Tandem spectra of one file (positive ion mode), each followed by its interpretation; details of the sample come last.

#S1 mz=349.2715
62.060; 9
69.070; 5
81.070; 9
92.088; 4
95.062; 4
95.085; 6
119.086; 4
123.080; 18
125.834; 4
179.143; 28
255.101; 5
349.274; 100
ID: Ion formula C22H37O3+; adduct and structure open. A better scan would help confirm this. Elutes at 7.0 min.
Peaks: 69.070 C5H9+; 81.070 C6H9+; 95.085 C7H11+; 119.086 C9H11+; 123.080 C8H11O+; 179.143 C12H19O+; 349.274 precursor
Structure candidates for C22H36O3 [M+H]+, most likely first: 12,15-Epoxy-13,14-dimethyleicosa-10,12,14-trienoic acid, CCCCCc1oc(C=CCCCCCCCCC(=O)O)c(C)c1C 0.34; none of these 0.66

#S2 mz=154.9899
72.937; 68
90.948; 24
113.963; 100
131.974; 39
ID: Reads as inorganic or metal-containing ion. Elutes at 7.1 min.

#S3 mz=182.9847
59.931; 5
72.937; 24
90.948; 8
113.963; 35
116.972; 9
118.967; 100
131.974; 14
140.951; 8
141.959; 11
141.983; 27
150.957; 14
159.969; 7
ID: Reads as inorganic or metal-containing ion. Elutes at 7.1 min.

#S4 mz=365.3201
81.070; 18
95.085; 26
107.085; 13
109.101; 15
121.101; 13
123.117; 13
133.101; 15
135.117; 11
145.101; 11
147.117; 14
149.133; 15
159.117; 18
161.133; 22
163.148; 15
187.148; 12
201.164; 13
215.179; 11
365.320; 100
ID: Best ion formula, uncertain: C27H41+. Elutes at 7.1 min.
Peaks: 81.070 C6H9+; 95.085 C7H11+; 107.085 C8H11+; 109.101 C8H13+; 121.101 C9H13+; 123.117 C9H15+; 133.101 C10H13+; 135.117 C10H15+; 145.101 C11H13+; 147.117 C11H15+; 149.133 C11H17+; 159.117 C12H15+; 161.133 C12H17+; 163.148 C12H19+; 187.148 C14H19+; 201.164 C15H21+; 215.179 C16H23+; 365.320 precursor

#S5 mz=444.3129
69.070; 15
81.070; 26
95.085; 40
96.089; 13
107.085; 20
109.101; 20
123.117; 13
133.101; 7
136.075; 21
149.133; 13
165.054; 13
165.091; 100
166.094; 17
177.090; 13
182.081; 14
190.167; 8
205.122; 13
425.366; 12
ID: Candidate ion formulas, none certain: C24H46NO4S+ 0.57. Top candidate: [M+H]+ of C24H45NO4S. Under C24H46NO4S+: fragments: 205.122 C13H17O2+, 182.081 C9H12NO3+, 177.090 C11H13O2+, 165.091 C10H13O2+, 165.054 C9H9O3+, 149.133 C11H17+, 136.075 C8H10NO+, 133.101 C10H13+, 123.117 C9H15+, 109.101 C8H13+, 107.085 C8H11+, 95.085 C7H11+, 81.070 C6H9+, 69.070 C5H9+. Elutes at 7.1 min.

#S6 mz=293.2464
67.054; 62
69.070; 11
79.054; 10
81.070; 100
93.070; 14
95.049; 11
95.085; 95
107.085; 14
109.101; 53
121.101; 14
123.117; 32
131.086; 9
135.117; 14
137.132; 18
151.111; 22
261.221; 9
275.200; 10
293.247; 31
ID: Tentatively the lipid FA 18:3 methyl ester (C19H32O2, [M+H]+). Elutes at 7.1 min.
Peaks: 67.054 C5H7+; 69.070 C5H9+; 79.054 C6H7+; 81.070 C6H9+; 93.070 C7H9+; 95.049 C6H7O+; 95.085 C7H11+; 107.085 C8H11+; 109.101 C8H13+; 121.101 C9H13+; 123.117 C9H15+; 131.086 C10H11+; 135.117 C10H15+; 137.132 C10H17+; 151.111 C10H15O+; 261.221 C18H29O+ loss of CH4O; 293.247 precursor

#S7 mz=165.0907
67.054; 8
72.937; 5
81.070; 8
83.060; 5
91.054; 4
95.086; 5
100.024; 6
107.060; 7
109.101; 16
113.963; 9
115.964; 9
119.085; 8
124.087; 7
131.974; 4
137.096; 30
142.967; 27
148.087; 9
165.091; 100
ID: Tentatively Duroquinone, CC1=C(C)C(=O)C(C)=C(C)C1=O (C10H12O2, [M+H]+). Elutes at 7.1 min.

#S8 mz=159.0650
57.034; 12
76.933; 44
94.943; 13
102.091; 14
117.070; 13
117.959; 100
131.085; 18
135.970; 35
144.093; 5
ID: Reads as inorganic or metal-containing ion. A better scan would help confirm this. Elutes at 7.2 min.

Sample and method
Organism: Mus musculus
Mass spectrometer: Q Exactive
Study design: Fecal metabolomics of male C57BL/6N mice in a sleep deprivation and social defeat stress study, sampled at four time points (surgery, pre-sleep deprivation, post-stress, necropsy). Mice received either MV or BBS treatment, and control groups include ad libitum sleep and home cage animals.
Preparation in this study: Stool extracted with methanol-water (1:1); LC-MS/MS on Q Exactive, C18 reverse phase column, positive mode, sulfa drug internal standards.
Extract: methanol-water (1:1)
Treatment: BBS (control)
Strain: C57BL/6N
Latitude and longitude as deposited: 42.06 N, 87.67 W
Time: necropsy
Sleep: sleep deprivation
Method: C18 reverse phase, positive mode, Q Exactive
Material: stool
Title: ONR Primary - Stool
Keywords: sleep, GNPS, ONR, Stool, Metabolomics
